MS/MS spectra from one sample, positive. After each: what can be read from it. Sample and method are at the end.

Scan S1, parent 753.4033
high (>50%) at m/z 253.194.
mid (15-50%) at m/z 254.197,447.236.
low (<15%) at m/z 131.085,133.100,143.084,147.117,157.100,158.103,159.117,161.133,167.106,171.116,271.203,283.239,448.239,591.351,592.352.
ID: C39H61O14+; most likely C39H60O14 as [M+H]+. No structure assigned. Likely class: Steroids and steroid derivatives. Observed at 218 s.
Annotated peaks: 131.085 = C10H11+ | 133.100 = C10H13+ | 147.117 = C11H15+ | 157.100 = C12H13+ | 159.117 = C12H15+ | 161.133 = C12H17+ | 167.106 = C10H15O2+ | 171.116 = C13H15+ | 253.194 = C19H25+ | 271.203 = C19H27O+ | 447.236 = C25H35O7+ | 591.351 = C33H51O9+ (loss of C6H10O5)

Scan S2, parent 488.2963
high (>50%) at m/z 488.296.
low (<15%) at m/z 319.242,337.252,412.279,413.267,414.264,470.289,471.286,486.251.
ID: [M+Na]+ of C26H43NO6; best candidate, uncertain: glycocholic acid, CC(CCC(=O)NCC(=O)O)C1CCC2C3C(O)CC4CC(O)CCC4(C)C3CC(O)C12C. Likely class: Steroids and steroid derivatives. Observed at 248 s.
Structure candidates for C26H43NO6 [M+Na]+, most likely first: glycocholic acid, CC(CCC(=O)NCC(=O)O)C1CCC2C3C(O)CC4CC(O)CCC4(C)C3CC(O)C12C, p=0.58 | CC(CCC(=O)NCC(=O)O)C1CCC2C3CC(O)C4CC(O)CCC4(C)C3CC(O)C12C, p=0.04 | none of these, p=0.38
Annotated peaks: 413.267 = C24H38NaO4+ (loss of C2H5NO2) | 470.289 = C26H41NNaO5+ (loss of H2O) | 488.296 = C26H43NNaO6+ precursor

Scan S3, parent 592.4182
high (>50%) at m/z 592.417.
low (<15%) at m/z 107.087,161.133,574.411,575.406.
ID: Best ion formula, uncertain: C34H58NO7+. Observed at 219 s.
Structure candidates for C34H57NO7 [M+H]+, most likely first: Myxovirescin R, CCCC1OC(=O)C(C)=CC(C)CCCCC(=O)CCCC(CC)C=CC=C(C)CCC(O)C(O)CC(O)CNC1=O, p=0.22 | CC(C)CCCC(C)C1CCC2C3CC=C4CC(OC(=O)OCC5OC(O)C(N)C(O)C5O)CCC4(C)C3CCC12C, p=0.07 | CCCCC12CC13CCC(OC(C=O)OCCC=O)C(C)(C)C3CCC2C1(N)CC(CCCCC(C)(C)O)C(O)C1=O, p=0.03 | none of these, p=0.68
Annotated peaks: 161.133 = C12H17+ | 574.411 = C34H56NO6+ (loss of H2O) | 592.417 = C34H58NO7+ precursor

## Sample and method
Source: Solanum lycopersicum
Mass spectrometer: maXis
Preparation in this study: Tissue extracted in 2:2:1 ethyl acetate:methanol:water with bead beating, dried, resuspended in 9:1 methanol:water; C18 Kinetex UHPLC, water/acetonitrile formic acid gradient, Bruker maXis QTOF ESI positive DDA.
Sample: method: maXis QTOF, C18, positive mode
Project: 3D Nightshade MaXis
Repository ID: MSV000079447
